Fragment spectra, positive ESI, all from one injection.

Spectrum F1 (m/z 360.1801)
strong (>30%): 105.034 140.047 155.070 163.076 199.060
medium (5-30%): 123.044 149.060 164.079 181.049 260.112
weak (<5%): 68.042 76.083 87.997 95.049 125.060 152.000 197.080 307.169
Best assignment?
Best ion formula, uncertain: C20H26NO5+. Elutes at 1.0 min.
Peak formulas, by exact mass: 95.049 C6H7O+; 105.034 C7H5O+; 123.044 C7H7O2+; 125.060 C7H9O2+; 140.047 C7H8O3+•; 149.060 C9H9O2+; 155.070 C8H11O3+; 163.076 C10H11O2+; 181.049 C9H9O4+; 197.080 C10H13O4+; 199.060 C9H11O5+
Ranked candidates for C20H22O5 [M+NH4]+: Di(propylene glycol) dibenzoate, CC(COCC(C)OC(=O)c1ccccc1)OC(=O)c1ccccc1, p=0.32; 2-(2-benzoyloxypropoxy)propyl benzoate, CC(COC(=O)c1ccccc1)OCC(C)OC(=O)c1ccccc1, p=0.10; 3-(3-benzoyloxypropoxy)propyl benzoate, O=C(OCCCOCCCOC(=O)c1ccccc1)c1ccccc1, p=0.09; 2-(1-benzoyloxypropan-2-yloxy)propyl benzoate, CC(COC(=O)c1ccccc1)OC(C)COC(=O)c1ccccc1, p=0.04; none of these, p=0.45

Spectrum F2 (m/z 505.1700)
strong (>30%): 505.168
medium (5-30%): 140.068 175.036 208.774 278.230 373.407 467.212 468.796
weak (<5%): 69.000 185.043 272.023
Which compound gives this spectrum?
Best ion formula, uncertain: C23H30NaO11+. A better scan would help confirm this. Elutes at 1.0 min.

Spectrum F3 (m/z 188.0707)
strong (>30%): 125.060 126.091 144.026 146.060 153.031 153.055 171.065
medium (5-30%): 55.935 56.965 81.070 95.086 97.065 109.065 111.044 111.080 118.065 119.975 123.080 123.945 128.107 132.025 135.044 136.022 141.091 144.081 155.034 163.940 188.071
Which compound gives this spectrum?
Best ion formula, uncertain: C11H10NO2+. Some main peaks are unassigned, so the spectrum may be mixed. Elutes at 1.0 min.

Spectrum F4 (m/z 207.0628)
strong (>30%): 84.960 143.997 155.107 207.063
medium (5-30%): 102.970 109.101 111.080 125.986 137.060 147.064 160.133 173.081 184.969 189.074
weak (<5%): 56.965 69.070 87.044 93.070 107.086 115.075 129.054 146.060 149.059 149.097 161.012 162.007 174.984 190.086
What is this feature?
Composition C9H12NaO4+; not identified further. Another ion of the same compound would help confirm this. Some main peaks are unassigned, so the spectrum may be mixed. Elutes at 1.0 min.

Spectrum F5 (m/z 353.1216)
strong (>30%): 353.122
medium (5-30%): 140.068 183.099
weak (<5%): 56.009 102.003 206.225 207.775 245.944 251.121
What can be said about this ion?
Best ion formula, uncertain: C15H22NaO8+. A better scan would help confirm this. Elutes at 0.9 min.

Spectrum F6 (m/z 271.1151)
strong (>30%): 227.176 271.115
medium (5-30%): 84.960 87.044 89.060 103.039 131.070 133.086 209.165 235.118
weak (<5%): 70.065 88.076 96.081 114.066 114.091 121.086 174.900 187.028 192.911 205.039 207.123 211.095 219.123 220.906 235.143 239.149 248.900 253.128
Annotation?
C11H20NaO6+; most likely C11H20O6 as [M+Na]+. No structure assigned. A better scan would help confirm this. Elutes at 1.0 min.
Peak formulas, by exact mass: 87.044 C4H7O2+; 89.060 C4H9O2+; 103.039 C4H7O3+; 131.070 C6H11O3+; 133.086 C6H13O3+; 207.123 C9H19O5+; 219.123 C10H19O5+; 235.118 C10H19O6+; 271.115 precursor

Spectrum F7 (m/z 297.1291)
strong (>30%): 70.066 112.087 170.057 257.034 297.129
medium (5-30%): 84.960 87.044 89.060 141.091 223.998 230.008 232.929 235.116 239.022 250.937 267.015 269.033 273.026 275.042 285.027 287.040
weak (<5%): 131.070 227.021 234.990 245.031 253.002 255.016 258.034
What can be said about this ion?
Small ions: 89.060 C4H9O2+, 87.044 C4H7O2+, 70.066 C4H8N+. Possible markers: 70.066 (proline immonium). Elutes at 0.9 min.

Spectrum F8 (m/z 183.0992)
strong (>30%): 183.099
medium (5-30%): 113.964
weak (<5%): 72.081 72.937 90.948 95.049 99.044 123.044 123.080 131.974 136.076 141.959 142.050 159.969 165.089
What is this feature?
Best ion formula, uncertain: C6H11N6O+. A better scan would help confirm this. Elutes at 1.0 min.

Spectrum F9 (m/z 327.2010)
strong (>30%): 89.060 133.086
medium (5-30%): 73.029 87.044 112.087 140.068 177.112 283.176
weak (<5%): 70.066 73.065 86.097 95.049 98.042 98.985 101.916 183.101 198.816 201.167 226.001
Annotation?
[M+H]+ of C14H30O8; best candidate, uncertain: heptaethylene glycol, OCCOCCOCCOCCOCCOCCOCCO. Elutes at 1.0 min.
Peak formulas, by exact mass: 73.029 C3H5O2+; 87.044 C4H7O2+; 89.060 C4H9O2+; 133.086 C6H13O3+; 177.112 C8H17O4+; 283.176 C12H27O7+
Ranked candidates for C14H30O8 [M+H]+: heptaethylene glycol, OCCOCCOCCOCCOCCOCCOCCO, p=0.58; none of these, p=0.42

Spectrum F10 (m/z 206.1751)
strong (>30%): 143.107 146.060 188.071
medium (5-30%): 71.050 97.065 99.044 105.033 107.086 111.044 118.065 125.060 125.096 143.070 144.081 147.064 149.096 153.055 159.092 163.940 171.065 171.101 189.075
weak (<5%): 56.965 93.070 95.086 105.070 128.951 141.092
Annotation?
Composition C10H24NO3+; not identified further. A better scan would help confirm this. Some main peaks are unassigned, so the spectrum may be mixed. Elutes at 0.9 min.

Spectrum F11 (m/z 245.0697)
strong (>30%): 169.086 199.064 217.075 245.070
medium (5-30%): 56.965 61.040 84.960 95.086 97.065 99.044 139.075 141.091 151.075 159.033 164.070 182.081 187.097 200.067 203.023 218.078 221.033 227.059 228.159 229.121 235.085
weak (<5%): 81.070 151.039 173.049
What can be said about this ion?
Likely metal adduct ion. Elutes at 0.9 min.

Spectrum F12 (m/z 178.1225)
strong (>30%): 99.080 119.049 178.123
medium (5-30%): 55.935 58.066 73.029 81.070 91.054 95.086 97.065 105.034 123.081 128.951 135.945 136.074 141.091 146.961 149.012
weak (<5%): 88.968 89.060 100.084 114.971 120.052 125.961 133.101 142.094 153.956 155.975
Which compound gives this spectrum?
[M]+ of C11H16NO; a weak lead is trimethyl(phenacyl)azanium, C[N+](C)(C)CC(=O)c1ccccc1 or something close to it. Elutes at 1.0 min.
Peak formulas, by exact mass: 58.066 C3H8N+; 81.070 C6H9+; 91.054 C7H7+; 95.086 C7H11+; 97.065 C6H9O+; 99.080 C6H11O+; 105.034 C7H5O+; 119.049 C8H7O+; 123.081 C8H11O+; 133.101 C10H13+; 178.123 precursor
Ranked candidates for C11H16NO [M]+: trimethyl(phenacyl)azanium, C[N+](C)(C)CC(=O)c1ccccc1, p=0.48; none of these, p=0.52

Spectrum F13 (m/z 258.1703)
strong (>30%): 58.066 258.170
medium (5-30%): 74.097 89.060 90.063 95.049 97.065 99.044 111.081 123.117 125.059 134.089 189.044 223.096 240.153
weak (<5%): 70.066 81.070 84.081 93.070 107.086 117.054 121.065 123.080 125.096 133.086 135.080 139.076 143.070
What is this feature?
C13H24NO4+; most likely C13H23NO4 as [M+H]+. No structure assigned. Elutes at 0.9 min.
Peak formulas, by exact mass: 58.066 C3H8N+; 70.066 C4H8N+; 74.097 C4H12N+; 81.070 C6H9+; 84.081 C5H10N+; 89.060 C4H9O2+; 93.070 C7H9+; 95.049 C6H7O+; 97.065 C6H9O+; 99.044 C5H7O2+; 107.086 C8H11+; 111.081 C7H11O+; 117.054 C5H9O3+; 121.065 C8H9O+; 123.080 C8H11O+; 123.117 C9H15+; 125.059 C7H9O2+; 125.096 C8H13O+; 133.086 C6H13O3+; 135.080 C9H11O+; 139.076 C8H11O2+; 143.070 C7H11O3+; 258.170 precursor
Ranked candidates for C13H23NO4 [M+H]+: COC(=O)CC(=O)OC1CC(C)(C)NC(C)(C)C1, p=0.14; 2-(2,2,6,6-tetramethylpiperidin-4-yl)butanedioic acid, CC1(C)CC(C(CC(=O)O)C(=O)O)CC(C)(C)N1, p=0.06; 4-oxo-4-(2,2,6,6-tetramethylpiperidin-4-yl)oxybutanoic acid, CC1(C)CC(OC(=O)CCC(=O)O)CC(C)(C)N1, p=0.03; none of these, p=0.77

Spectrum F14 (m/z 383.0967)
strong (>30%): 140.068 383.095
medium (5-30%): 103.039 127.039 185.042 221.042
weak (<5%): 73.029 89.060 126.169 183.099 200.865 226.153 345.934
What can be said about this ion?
C15H20NaO10+; most likely C15H20O10 as [M+Na]+. No structure assigned. Elutes at 0.9 min.
Peak formulas, by exact mass: 73.029 C3H5O2+; 89.060 C4H9O2+; 103.039 C4H7O3+; 127.039 C6H7O3+; 183.099 C8H16NaO3+; 185.042 C6H10NaO5+; 221.042 C9H10NaO5+; 383.095 precursor
Ranked candidates for C15H20O10 [M+Na]+: Glucosyringic acid, COc1cc(C(=O)O)cc(OC)c1OC1OC(CO)C(O)C(O)C1O, p=0.06; Benzoic acid + 1O, 2MeO, O-Hex, COc1cc(C(=O)OC2OC(CO)C(O)C(O)C2O)cc(OC)c1O, p=0.04; none of these, p=0.90

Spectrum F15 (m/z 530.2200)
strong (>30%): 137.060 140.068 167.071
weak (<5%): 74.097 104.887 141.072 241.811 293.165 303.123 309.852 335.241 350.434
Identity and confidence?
Best ion formula, uncertain: C24H36NO12+. A better scan would help confirm this. Some main peaks are unassigned, so the spectrum may be mixed. Elutes at 0.9 min.

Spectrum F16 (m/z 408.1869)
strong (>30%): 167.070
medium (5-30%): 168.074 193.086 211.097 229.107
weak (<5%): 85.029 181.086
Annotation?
[M+NH4]+ of C17H26O10; a weak lead is COc1cc(CC(O)CO)cc(OC)c1OC1OC(CO)C(O)C(O)C1O or something close to it. Elutes at 0.9 min.
Peak formulas, by exact mass: 167.070 C9H11O3+; 193.086 C11H13O3+; 211.097 C11H15O4+; 229.107 C11H17O5+
Ranked candidates for C17H26O10 [M+NH4]+: COc1cc(CC(O)CO)cc(OC)c1OC1OC(CO)C(O)C(O)C1O, p=0.53; Todatriol glucoside, COc1cc(CC(O)COC2OC(CO)C(O)C(O)C2O)cc(O)c1OC, p=0.10; COc1cc(CC(O)COC2OC(CO)C(O)C(O)C2O)cc(OC)c1O, p=0.06; none of these, p=0.31

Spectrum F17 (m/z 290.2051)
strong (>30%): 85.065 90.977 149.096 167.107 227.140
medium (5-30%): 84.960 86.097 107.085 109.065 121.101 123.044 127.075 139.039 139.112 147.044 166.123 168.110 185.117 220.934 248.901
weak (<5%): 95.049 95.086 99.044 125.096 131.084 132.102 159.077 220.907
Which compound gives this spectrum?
Small ions: 86.097 C5H12N+. Elutes at 0.9 min.

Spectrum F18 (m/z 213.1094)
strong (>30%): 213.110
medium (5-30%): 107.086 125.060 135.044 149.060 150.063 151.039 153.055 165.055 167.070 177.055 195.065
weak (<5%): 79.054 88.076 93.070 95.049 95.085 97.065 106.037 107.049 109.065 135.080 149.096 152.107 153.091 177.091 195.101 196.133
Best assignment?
Best ion formula, uncertain: C9H18NaO4+. This spectrum alone may not be enough to confirm it. Elutes at 1.0 min.

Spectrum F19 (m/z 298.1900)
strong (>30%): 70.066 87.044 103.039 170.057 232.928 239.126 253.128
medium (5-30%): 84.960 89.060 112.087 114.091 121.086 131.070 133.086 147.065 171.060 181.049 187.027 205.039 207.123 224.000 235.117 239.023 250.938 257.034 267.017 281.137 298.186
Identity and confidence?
Small ions: 121.086 C5H13O3+, 89.060 C4H9O2+, 87.044 C4H7O2+, 70.066 C4H8N+. Possible markers: 89.060 (polyethylene glycol unit), 70.066 (proline immonium). Elutes at 1.0 min.

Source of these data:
Sample origin: Homo sapiens
MS platform: Q Exactive
Study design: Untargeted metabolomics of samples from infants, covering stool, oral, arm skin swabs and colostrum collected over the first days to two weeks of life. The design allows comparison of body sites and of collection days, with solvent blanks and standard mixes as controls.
Time: day 8
Method: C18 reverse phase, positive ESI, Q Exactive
Extract: ethanol-water (9:1)
Material: oral cavity swab
MassIVE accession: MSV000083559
